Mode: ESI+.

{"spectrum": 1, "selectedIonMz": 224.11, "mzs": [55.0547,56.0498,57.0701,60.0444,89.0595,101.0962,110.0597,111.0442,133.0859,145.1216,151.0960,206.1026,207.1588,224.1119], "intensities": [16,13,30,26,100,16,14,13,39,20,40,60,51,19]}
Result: Fragments with one fitting formula: 110.0597 C6H8NO+, 60.0444 C2H6NO+, 57.0701 C4H9+, 56.0498 C3H6N+, 55.0547 C4H7+. tR 620 s.

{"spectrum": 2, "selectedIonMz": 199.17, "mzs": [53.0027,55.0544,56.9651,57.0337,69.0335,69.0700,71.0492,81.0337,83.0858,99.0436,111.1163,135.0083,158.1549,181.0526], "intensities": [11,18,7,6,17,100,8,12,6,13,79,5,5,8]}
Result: Fragments with one fitting formula: 99.0436 C5H7O2+, 83.0858 C6H11+, 71.0492 C4H7O+, 69.0700 C5H9+, 69.0335 C4H5O+, 57.0337 C3H5O+, 55.0544 C4H7+. tR 621 s.

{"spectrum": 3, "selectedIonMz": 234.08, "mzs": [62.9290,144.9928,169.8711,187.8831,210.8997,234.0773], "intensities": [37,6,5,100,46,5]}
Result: Likely inorganic or metal-containing ion. tR 622 s.

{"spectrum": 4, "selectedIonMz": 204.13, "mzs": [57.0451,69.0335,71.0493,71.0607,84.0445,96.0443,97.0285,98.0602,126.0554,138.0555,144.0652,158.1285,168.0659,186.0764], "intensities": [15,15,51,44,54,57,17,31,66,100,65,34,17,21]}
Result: Fragments with one fitting formula: 71.0607 C3H7N2+, 57.0451 C2H5N2+. tR 622 s.

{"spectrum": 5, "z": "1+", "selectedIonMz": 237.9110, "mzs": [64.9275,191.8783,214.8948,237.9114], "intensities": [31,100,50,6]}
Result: Likely inorganic or metal-containing ion. tR 622 s.

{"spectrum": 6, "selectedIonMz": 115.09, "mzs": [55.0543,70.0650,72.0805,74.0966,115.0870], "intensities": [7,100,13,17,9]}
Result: No annotation. tR 622 s.

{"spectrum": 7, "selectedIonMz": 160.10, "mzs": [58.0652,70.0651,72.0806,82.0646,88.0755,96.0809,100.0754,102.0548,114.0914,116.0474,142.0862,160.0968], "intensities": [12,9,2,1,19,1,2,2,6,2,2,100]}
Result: No annotation. tR 622 s.

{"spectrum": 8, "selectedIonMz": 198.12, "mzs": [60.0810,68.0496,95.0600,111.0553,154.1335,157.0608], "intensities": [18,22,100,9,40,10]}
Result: Fragments with one fitting formula: 60.0810 C3H10N+. tR 623 s.

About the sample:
Source: Homo sapiens
Mass spectrometer: Q Exactive
Sample: smoking: NonSmoker; material: urine; extract: chloroform/methanol/water (1:3:1); method: pHILIC, Q Exactive, positive mode MS/MS; clinical group: resistant hypertension patients
Data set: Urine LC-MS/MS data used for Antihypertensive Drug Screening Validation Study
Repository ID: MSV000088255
